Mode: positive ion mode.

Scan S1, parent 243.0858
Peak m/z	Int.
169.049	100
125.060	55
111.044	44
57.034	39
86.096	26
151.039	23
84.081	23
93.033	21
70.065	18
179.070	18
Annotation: Neutral losses: CH2O2 + H2O to 179.070, C5H8O4 to 111.044. Small ions: 84.081 C5H10N+, 70.065 C4H8N+, 57.034 C3H5O+. Commonly read as 84.081 (lysine or pipecolate immonium), 70.065 (proline immonium), though other structures fit. It comes off at 1.4 min.

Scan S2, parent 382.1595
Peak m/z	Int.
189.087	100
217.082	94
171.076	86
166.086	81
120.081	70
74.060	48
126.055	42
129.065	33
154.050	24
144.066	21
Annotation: Tentatively Asp-Thr-Phe, CC(O)C(NC(=O)C(N)CC(=O)O)C(=O)NC(Cc1ccccc1)C(=O)O or a related isomer (C17H23N3O7, [M+H]+). Class: Polypeptides. Confidence 0.52. It comes off at 1.5 min.
Structure candidates for C17H23N3O7 [M+H]+, most likely first: Thr-Asp-Phe, CC(O)C(N)C(=O)NC(CC(=O)O)C(=O)NC(Cc1ccccc1)C(=O)O 13% | Asp-Thr-Phe, CC(O)C(NC(=O)C(N)CC(=O)O)C(=O)NC(Cc1ccccc1)C(=O)O 5% | something else 82%
Assigned peaks: m/z 74.060 C3H8NO+ | m/z 120.081 C8H10N+ | m/z 126.055 C6H8NO2+ | m/z 129.065 C5H9N2O2+ | m/z 144.066 C6H10NO3+ | m/z 154.050 C7H8NO3+ | m/z 166.086 C9H12NO2+ | m/z 171.076 C7H11N2O3+ | m/z 189.087 C7H13N2O4+ | m/z 217.082 C8H13N2O5+

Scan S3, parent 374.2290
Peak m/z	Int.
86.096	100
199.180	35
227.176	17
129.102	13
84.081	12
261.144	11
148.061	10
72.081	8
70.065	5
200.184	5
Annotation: Tentatively Ile-Ile-Glu, CCC(C)C(N)C(=O)NC(C(=O)NC(CCC(=O)O)C(=O)O)C(C)CC or a related isomer (C17H31N3O6, [M+H]+). Confidence 0.51. It comes off at 1.5 min.
Structure candidates for C17H31N3O6 [M+H]+, most likely first: Ile-Ile-Glu, CCC(C)C(N)C(=O)NC(C(=O)NC(CCC(=O)O)C(=O)O)C(C)CC 17% | Leu-Leu-Glu, CC(C)CC(N)C(=O)NC(CC(C)C)C(=O)NC(CCC(=O)O)C(=O)O 10% | Ile-Leu-Glu, CCC(C)C(N)C(=O)NC(CC(C)C)C(=O)NC(CCC(=O)O)C(=O)O 7% | Leu-Ile-Glu, CCC(C)C(NC(=O)C(N)CC(C)C)C(=O)NC(CCC(=O)O)C(=O)O 5% | something else 61%
Assigned peaks: m/z 70.065 C4H8N+ | m/z 72.081 C4H10N+ | m/z 84.081 C5H10N+ | m/z 86.096 C5H12N+ | m/z 129.102 C6H13N2O+ | m/z 148.061 C5H10NO4+ | m/z 199.180 C11H23N2O+ | m/z 227.176 C12H23N2O2+ | m/z 261.144 C11H21N2O5+

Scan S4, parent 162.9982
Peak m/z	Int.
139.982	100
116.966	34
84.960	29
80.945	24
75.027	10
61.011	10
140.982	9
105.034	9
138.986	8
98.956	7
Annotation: Reads as inorganic or metal-containing ion. Confidence 0.80. It comes off at 1.4 min.

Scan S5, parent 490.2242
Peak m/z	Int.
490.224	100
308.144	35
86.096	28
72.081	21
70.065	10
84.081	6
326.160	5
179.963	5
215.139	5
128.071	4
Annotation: Small ions: 86.096 C5H12N+, 84.081 C5H10N+, 72.081 C4H10N+, 70.065 C4H8N+. Commonly read as 86.096 (leucine or isoleucine immonium), 84.081 (lysine or pipecolate immonium), 70.065 (proline immonium), though other structures fit. It comes off at 1.5 min.

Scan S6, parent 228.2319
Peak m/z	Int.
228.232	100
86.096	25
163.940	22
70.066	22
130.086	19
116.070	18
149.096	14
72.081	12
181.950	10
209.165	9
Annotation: Ion formula probably C14H30NO+. A better scan would help confirm this. It comes off at 1.5 min.

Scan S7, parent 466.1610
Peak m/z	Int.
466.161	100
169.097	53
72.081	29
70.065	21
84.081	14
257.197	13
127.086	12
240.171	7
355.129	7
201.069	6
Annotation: Small ions: 84.081 C5H10N+, 72.081 C4H10N+, 70.065 C4H8N+. Commonly read as 84.081 (lysine or pipecolate immonium), 70.065 (proline immonium), though other structures fit. Candidate ion formulas, none certain: C24H24N3O7+, score 0.20. It comes off at 1.4 min.

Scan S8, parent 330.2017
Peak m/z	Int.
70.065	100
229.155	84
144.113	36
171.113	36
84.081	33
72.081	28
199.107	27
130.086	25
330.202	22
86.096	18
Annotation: Ion C15H28N3O5+, likely [M+H]+ of C15H27N3O5; structure open. Class: Carboxylic acids and derivatives. Confidence 0.96. It comes off at 1.5 min.
Structure candidates for C15H27N3O5 [M+H]+, most likely first: Thr-Pro-Ile, CCC(C)C(NC(=O)C1CCCN1C(=O)C(N)C(C)O)C(=O)O 27% | Thr-Pro-Leu, CC(C)CC(NC(=O)C1CCCN1C(=O)C(N)C(C)O)C(=O)O 15% | something else 58%
Assigned peaks: m/z 70.065 C4H8N+ | m/z 72.081 C4H10N+ | m/z 84.081 C5H10N+ | m/z 86.096 C5H12N+ | m/z 130.086 C6H12NO2+ | m/z 144.113 C6H14N3O+ | m/z 171.113 C8H15N2O2+ | m/z 199.107 C9H15N2O3+ | m/z 229.155 C11H21N2O3+ | m/z 330.202 precursor

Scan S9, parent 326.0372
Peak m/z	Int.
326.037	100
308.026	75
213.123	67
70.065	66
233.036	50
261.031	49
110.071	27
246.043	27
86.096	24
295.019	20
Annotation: [M+H]+ of C11H11N5O3S2; best candidate, uncertain: Urothion, CSc1c(C(O)CO)sc2nc3nc(N)[nH]c(=O)c3nc12. Confidence 0.67. It comes off at 1.4 min.
Structure candidates for C11H11N5O3S2 [M+H]+, most likely first: Urothion, CSc1c(C(O)CO)sc2nc3nc(N)[nH]c(=O)c3nc12 67% | something else 33%
Assigned peaks: m/z 70.065 C4H8N+ | m/z 110.071 C5H8N3+ | m/z 233.036 C9H7N5OS+• | m/z 246.043 C10H8N5OS+ | m/z 261.031 C10H7N5O2S+• | m/z 295.019 C10H9N5O2S2+• | m/z 308.026 C11H10N5O2S2+ | m/z 326.037 precursor

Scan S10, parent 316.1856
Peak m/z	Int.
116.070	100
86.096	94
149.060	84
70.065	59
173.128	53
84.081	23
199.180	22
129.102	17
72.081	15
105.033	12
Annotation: Tentatively Ser-Leu-Pro, CC(C)CC(NC(=O)C(N)CO)C(=O)N1CCCC1C(=O)O or a related isomer (C14H25N3O5, [M+H]+). Class: Carboxylic acids and derivatives. Confidence 0.52. It comes off at 1.5 min.
Structure candidates for C14H25N3O5 [M+H]+, most likely first: Ser-Ile-Pro, CCC(C)C(NC(=O)C(N)CO)C(=O)N1CCCC1C(=O)O 17% | Ser-Leu-Pro, CC(C)CC(NC(=O)C(N)CO)C(=O)N1CCCC1C(=O)O 5% | Ile-Ser-Pro, CCC(C)C(N)C(=O)NC(CO)C(=O)N1CCCC1C(=O)O 5% | something else 73%
Assigned peaks: m/z 70.065 C4H8N+ | m/z 72.081 C4H10N+ | m/z 84.081 C5H10N+ | m/z 86.096 C5H12N+ | m/z 105.033 C7H5O+ | m/z 116.070 C5H10NO2+ | m/z 129.102 C6H13N2O+ | m/z 149.060 C9H9O2+ | m/z 173.128 C8H17N2O2+ | m/z 199.180 C11H23N2O+

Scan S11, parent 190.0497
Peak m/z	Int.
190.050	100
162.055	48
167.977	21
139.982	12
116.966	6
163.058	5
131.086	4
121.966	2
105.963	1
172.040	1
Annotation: [M+H]+ of C10H7NO3; best candidate, uncertain: Kynurenic acid, O=C(O)c1cc(=O)c2ccccc2[nH]1. Class: Quinolines and derivatives. Confidence 0.59. It comes off at 1.5 min.
Structure candidates for C10H7NO3 [M+H]+, most likely first: Kynurenic acid, O=C(O)c1cc(=O)c2ccccc2[nH]1 59% | something else 41%
Assigned peaks: m/z 162.055 C9H8NO2+ | m/z 190.050 precursor

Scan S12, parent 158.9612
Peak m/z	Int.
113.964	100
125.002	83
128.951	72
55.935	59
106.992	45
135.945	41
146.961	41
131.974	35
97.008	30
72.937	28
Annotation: Reads as inorganic or metal-containing ion. Confidence 0.80. It comes off at 1.5 min.

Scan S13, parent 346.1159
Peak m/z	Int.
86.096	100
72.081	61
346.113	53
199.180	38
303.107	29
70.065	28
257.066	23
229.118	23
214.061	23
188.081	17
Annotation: Small ions: 86.096 C5H12N+, 72.081 C4H10N+, 70.065 C4H8N+. Commonly read as 86.096 (leucine or isoleucine immonium), 70.065 (proline immonium), though other structures fit. It comes off at 1.4 min.

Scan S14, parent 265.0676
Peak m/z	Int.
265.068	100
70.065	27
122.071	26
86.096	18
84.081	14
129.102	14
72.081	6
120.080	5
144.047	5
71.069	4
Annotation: Small ions: 86.096 C5H12N+. Commonly read as 86.096 (leucine or isoleucine immonium), though other structures fit. It comes off at 1.4 min.

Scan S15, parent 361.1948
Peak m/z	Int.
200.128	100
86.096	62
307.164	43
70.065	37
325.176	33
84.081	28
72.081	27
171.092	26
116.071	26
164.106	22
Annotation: Ion C16H29N2O7+, likely [M+H]+ of C16H28N2O7; structure open. Class: Carboxylic acids and derivatives. Confidence 0.86. It comes off at 1.5 min.
Assigned peaks: m/z 70.065 C4H8N+ | m/z 72.081 C4H10N+ | m/z 84.081 C5H10N+ | m/z 86.096 C5H12N+ | m/z 116.071 C5H10NO2+ | m/z 164.106 C10H14NO+ | m/z 171.092 C11H11N2+ | m/z 200.128 C10H18NO3+ | m/z 307.164 C16H23N2O4+ | m/z 325.176 C16H25N2O5+

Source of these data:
Sample origin: Mus musculus
Acquired on: Q Exactive
Sample metadata: strain: C57BL/6N; material: feces; method: C18 UHPLC, Q Exactive, positive mode
Dataset: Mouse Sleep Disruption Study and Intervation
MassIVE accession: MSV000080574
